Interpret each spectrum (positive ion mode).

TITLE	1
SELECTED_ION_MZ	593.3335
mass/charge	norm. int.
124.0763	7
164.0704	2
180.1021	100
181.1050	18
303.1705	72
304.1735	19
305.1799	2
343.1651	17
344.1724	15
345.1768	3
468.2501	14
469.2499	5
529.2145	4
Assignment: [M+H]+ of C33H44N4O6; best candidate, uncertain: Urobilinogen, CCC1=C(C)C(Cc2[nH]c(Cc3[nH]c(CC4NC(=O)C(C)=C4CC)c(C)c3CCC(=O)O)c(CCC(=O)O)c2C)NC1=O. (p = 0.65). Retention 5.4 min.
Peak formulas, by exact mass: m/z 124.0763 C7H10NO+; m/z 180.1021 C10H14NO2+; m/z 303.1705 C17H23N2O3+; m/z 343.1651 C19H23N2O4+; m/z 344.1724 C19H24N2O4+•; m/z 468.2501 C26H34N3O5+; m/z 469.2499 C30H33N2O3+
Chance of each structure for C33H44N4O6 [M+H]+: Urobilinogen, CCC1=C(C)C(Cc2[nH]c(Cc3[nH]c(CC4NC(=O)C(C)=C4CC)c(C)c3CCC(=O)O)c(CCC(=O)O)c2C)NC1=O (0.65); CCC1=C(C)C(Cc2[nH]c(Cc3[nH]c(CC4NC(=O)C(CC)=C4C)c(C)c3CCC(=O)O)c(CCC(=O)O)c2C)NC1=O (0.06); something else (0.29)

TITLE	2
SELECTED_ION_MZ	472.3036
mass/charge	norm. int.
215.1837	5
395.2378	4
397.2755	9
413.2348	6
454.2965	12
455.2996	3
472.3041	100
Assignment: Best ion formula, uncertain: C26H43NNaO5+. A better scan would help confirm this. Retention 5.5 min.

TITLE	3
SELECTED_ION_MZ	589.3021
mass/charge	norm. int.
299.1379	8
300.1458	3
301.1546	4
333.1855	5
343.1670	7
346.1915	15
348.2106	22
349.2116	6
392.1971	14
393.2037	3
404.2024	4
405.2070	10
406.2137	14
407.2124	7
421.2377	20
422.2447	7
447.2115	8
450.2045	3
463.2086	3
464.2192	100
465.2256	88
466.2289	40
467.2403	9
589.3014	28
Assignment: C33H41N4O6+; most likely C33H40N4O6 as [M+H]+. No structure assigned. Likely class: Tetrapyrroles and derivatives. (p = 0.87). Retention 4.7 min.
Peak formulas, by exact mass: m/z 301.1546 C17H21N2O3+; m/z 333.1855 C23H25O2+; m/z 346.1915 C22H24N3O+; m/z 392.1971 C23H26N3O3+; m/z 405.2070 C26H29O4+; m/z 406.2137 C24H28N3O3+; m/z 407.2124 C28H27N2O+; m/z 422.2447 C25H32N3O3+; m/z 464.2192 C26H30N3O5+; m/z 589.3014 precursor
Chance of each structure for C33H40N4O6 [M+H]+: CC=C1C(=CC2=NC(=Cc3[nH]c(CC4NC(=O)C(CC)=C4C)c(C)c3CCC(=O)O)C(CCC(=O)O)=C2C)NC(=O)C1C (in silico) (0.13); something else (0.87)

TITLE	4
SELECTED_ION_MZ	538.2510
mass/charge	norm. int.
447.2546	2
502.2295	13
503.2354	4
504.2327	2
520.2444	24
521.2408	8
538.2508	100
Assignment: Best ion formula, uncertain: C30H34F2N3O4+. A better scan would help confirm this. Retention 5.1 min.

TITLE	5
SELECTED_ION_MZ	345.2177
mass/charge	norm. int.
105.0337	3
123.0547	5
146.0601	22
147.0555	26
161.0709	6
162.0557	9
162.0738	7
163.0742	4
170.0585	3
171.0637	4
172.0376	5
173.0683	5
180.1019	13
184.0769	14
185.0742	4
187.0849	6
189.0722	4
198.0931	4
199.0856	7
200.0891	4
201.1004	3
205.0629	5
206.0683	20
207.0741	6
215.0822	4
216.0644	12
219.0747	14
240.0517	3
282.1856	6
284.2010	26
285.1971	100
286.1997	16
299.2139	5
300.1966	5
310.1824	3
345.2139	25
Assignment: C20H29N2O3+; most likely C20H28N2O3 as [M+H]+. No structure assigned. (p = 0.84). Retention 5.4 min.
Peak formulas, by exact mass: m/z 123.0547 C6H7N2O+; m/z 146.0601 C9H8NO+; m/z 147.0555 C8H7N2O+; m/z 161.0709 C9H9N2O+; m/z 162.0557 C9H8NO2+; m/z 180.1019 C10H14NO2+; m/z 206.0683 C10H10N2O3+•; m/z 282.1856 C19H24NO+ (CH5NO2 lost); m/z 284.2010 C19H26NO+ (CH3NO2 lost); m/z 285.1971 C18H25N2O+ (C2H4O2 lost); m/z 300.1966 C19H26NO2+ (CH3NO lost); m/z 345.2139 precursor

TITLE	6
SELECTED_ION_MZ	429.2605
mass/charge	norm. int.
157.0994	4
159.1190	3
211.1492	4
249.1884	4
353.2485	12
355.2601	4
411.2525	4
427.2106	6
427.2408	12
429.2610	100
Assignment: Best ion formula, uncertain: C24H38NaO5+. Retention 5.0 min.

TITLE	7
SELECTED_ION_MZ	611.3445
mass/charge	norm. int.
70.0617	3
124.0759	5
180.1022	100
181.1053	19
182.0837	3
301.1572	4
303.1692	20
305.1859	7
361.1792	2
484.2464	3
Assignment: Best ion formula, uncertain: C33H47N4O7+. (p = 0.88). Retention 4.7 min.
Peak formulas, by exact mass: m/z 124.0759 C7H10NO+; m/z 180.1022 C10H14NO2+; m/z 305.1859 C17H25N2O3+

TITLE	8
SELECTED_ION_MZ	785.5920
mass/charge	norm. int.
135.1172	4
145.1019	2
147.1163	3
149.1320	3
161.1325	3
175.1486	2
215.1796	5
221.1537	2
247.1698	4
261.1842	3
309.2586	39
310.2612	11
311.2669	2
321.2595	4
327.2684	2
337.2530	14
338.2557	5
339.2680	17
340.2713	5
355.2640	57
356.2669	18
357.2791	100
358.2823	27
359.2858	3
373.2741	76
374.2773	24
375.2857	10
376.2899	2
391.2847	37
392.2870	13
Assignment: Best ion formula, uncertain: C48H81O8+. (p = 0.58). Retention 5.7 min.
Peak formulas, by exact mass: m/z 135.1172 C10H15+; m/z 215.1796 C16H23+; m/z 309.2586 C23H33+; m/z 337.2530 C24H33O+; m/z 339.2680 C24H35O+; m/z 355.2640 C24H35O2+; m/z 357.2791 C24H37O2+; m/z 373.2741 C24H37O3+; m/z 391.2847 C24H39O4+

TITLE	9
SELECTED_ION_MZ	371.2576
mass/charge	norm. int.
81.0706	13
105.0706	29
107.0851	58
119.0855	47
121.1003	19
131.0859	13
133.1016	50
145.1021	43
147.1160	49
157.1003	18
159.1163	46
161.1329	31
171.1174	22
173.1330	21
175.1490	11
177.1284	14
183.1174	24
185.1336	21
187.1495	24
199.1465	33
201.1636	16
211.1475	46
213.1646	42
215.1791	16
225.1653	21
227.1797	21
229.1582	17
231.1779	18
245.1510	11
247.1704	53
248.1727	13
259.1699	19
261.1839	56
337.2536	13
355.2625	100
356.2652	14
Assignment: Composition C24H35O3+; not identified further. (p = 1.00). Retention 4.7 min.
Peak formulas, by exact mass: m/z 81.0706 C6H9+; m/z 105.0706 C8H9+; m/z 107.0851 C8H11+; m/z 119.0855 C9H11+; m/z 121.1003 C9H13+; m/z 131.0859 C10H11+; m/z 133.1016 C10H13+; m/z 145.1021 C11H13+; m/z 147.1160 C11H15+; m/z 157.1003 C12H13+; m/z 159.1163 C12H15+; m/z 161.1329 C12H17+; m/z 171.1174 C13H15+; m/z 173.1330 C13H17+; m/z 175.1490 C13H19+; m/z 177.1284 C12H17O+; m/z 183.1174 C14H15+; m/z 201.1636 C15H21+; m/z 211.1475 C16H19+; m/z 213.1646 C16H21+; m/z 215.1791 C16H23+; m/z 227.1797 C17H23+; m/z 229.1582 C16H21O+; m/z 259.1699 C17H23O2+

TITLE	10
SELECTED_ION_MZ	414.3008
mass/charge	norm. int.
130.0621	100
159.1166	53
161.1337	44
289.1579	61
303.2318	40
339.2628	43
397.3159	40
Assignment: Best ion formula, uncertain: C26H40NO3+. Possibly formed in the source. (p = 0.72). Retention 5.5 min.
Peak formulas, by exact mass: m/z 159.1166 C12H15+; m/z 303.2318 C20H31O2+

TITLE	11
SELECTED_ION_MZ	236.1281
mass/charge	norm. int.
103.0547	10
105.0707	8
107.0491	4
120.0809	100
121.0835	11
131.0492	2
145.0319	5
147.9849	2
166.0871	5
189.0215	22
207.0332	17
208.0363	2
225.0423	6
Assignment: Tentatively Phe-C4:0, CCCC(=O)NC(Cc1ccccc1)C(=O)O or a related isomer (C13H17NO3, [M+H]+). The call may need more than this one scan. (p = 0.53). Retention 4.0 min.
Peak formulas, by exact mass: m/z 103.0547 C8H7+; m/z 105.0707 C8H9+; m/z 120.0809 C8H10N+; m/z 166.0871 C9H12NO2+ (C4H6O lost)
Chance of each structure for C13H17NO3 [M+H]+: Phe-C4:0, CCCC(=O)NC(Cc1ccccc1)C(=O)O (0.40); 2-(2-methylpropanoylamino)-3-phenylpropanoic acid, CC(C)C(=O)NC(Cc1ccccc1)C(=O)O (0.04); something else (0.56)

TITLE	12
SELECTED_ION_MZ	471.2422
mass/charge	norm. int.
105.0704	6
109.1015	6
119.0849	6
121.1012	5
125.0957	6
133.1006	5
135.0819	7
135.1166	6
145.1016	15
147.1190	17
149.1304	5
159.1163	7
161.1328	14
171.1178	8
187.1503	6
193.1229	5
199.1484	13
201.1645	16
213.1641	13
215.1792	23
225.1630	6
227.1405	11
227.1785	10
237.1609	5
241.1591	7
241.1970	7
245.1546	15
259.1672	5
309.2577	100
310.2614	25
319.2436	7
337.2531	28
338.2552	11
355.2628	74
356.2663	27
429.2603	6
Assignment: C24H39O7S+; most likely C24H38O7S as [M+H]+. No structure assigned. (p = 0.84). Retention 5.0 min.
Peak formulas, by exact mass: m/z 105.0704 C8H9+; m/z 109.1015 C8H13+; m/z 119.0849 C9H11+; m/z 121.1012 C9H13+; m/z 125.0957 C8H13O+; m/z 133.1006 C10H13+; m/z 135.1166 C10H15+; m/z 145.1016 C11H13+; m/z 159.1163 C12H15+; m/z 161.1328 C12H17+; m/z 171.1178 C13H15+; m/z 193.1229 C12H17O2+; m/z 199.1484 C15H19+; m/z 201.1645 C15H21+; m/z 213.1641 C16H21+; m/z 215.1792 C16H23+; m/z 225.1630 C17H21+; m/z 227.1785 C17H23+; m/z 241.1591 C17H21O+; m/z 245.1546 C16H21O2+; m/z 309.2577 C23H33+
Chance of each structure for C24H38O7S [M+H]+: CC(CCC(=O)O)C1CCC2C3CCC4CC(OS(=O)(=O)O)CCC4(C)C3CC(=O)C12C (in silico) (0.13); something else (0.87)

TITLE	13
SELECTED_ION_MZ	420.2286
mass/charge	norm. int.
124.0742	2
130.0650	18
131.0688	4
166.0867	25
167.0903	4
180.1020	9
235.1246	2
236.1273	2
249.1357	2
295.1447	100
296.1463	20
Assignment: Best ion formula, uncertain: C25H30N3O3+. (p = 0.61). Retention 5.1 min.
Peak formulas, by exact mass: m/z 130.0650 C9H8N+; m/z 166.0867 C9H12NO2+; m/z 180.1020 C10H14NO2+; m/z 295.1447 C18H19N2O2+

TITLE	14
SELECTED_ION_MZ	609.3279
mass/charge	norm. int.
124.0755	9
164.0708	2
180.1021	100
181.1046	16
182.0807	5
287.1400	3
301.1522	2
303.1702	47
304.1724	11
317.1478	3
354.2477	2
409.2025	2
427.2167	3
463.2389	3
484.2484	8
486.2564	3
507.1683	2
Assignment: C33H45N4O7+; most likely C33H44N4O7 as [M+H]+. No structure assigned. (p = 0.86). Retention 4.5 min.
Peak formulas, by exact mass: m/z 124.0755 C7H10NO+; m/z 180.1021 C10H14NO2+; m/z 182.0807 C9H12NO3+; m/z 303.1702 C17H23N2O3+; m/z 484.2484 C31H34NO4+
Chance of each structure for C33H44N4O7 [M+H]+: CCC1=C(C)C(Cc2[nH]c(Cc3[nH]c(CC4NC(=O)C(C)=C4CCO)c(C)c3CCC(=O)O)c(CCC(=O)O)c2C)NC1=O (0.30); CC=C1C(=O)NC(Cc2[nH]c(Cc3[nH]c(=CC4NC(=O)C(C)C4CC)c(=CO)c3CCC(=O)O)c(CCC(=O)O)c2C)C1C (0.04); CCC1C(=O)NC(Cc2[nH]c(Cc3[nH]c(C=C4NC(=O)C(C)C4CC)c(C)c3CCC(=O)O)c(CCC(=O)O)c2C)C1=CO (0.04); something else (0.62)

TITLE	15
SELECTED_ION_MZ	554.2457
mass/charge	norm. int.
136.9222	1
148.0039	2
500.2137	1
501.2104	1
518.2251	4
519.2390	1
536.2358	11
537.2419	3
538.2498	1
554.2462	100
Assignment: Precursor loses H2O to 536.2358, 2 H2O to 518.2251, 3 H2O to 500.2137. Formula: undetermined. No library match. Retention 4.6 min.

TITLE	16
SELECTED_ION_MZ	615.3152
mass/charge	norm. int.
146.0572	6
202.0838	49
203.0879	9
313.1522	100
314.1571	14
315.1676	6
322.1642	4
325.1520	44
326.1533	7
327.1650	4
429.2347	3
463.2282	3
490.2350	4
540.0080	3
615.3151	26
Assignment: [M+Na]+ of C33H44N4O6, probably Urobilinogen, CCC1=C(C)C(Cc2[nH]c(Cc3[nH]c(CC4NC(=O)C(C)=C4CC)c(C)c3CCC(=O)O)c(CCC(=O)O)c2C)NC1=O. (p = 0.72). Retention 5.4 min.
Peak formulas, by exact mass: m/z 146.0572 C7H9NNaO+; m/z 202.0838 C10H13NNaO2+; m/z 313.1522 C16H22N2NaO3+; m/z 615.3151 precursor
Chance of each structure for C33H44N4O6 [M+Na]+: Urobilinogen, CCC1=C(C)C(Cc2[nH]c(Cc3[nH]c(CC4NC(=O)C(C)=C4CC)c(C)c3CCC(=O)O)c(CCC(=O)O)c2C)NC1=O (0.72); CCC1=C(C)C(Cc2[nH]c(Cc3[nH]c(CC4NC(=O)C(CC)=C4C)c(C)c3CCC(=O)O)c(CCC(=O)O)c2C)NC1=O (0.08); something else (0.20)

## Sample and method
Sample origin: Acinonyx jubatus
Instrument: maXis
Health: healthy
Material: feces
Time: day 9 of diet change
Project: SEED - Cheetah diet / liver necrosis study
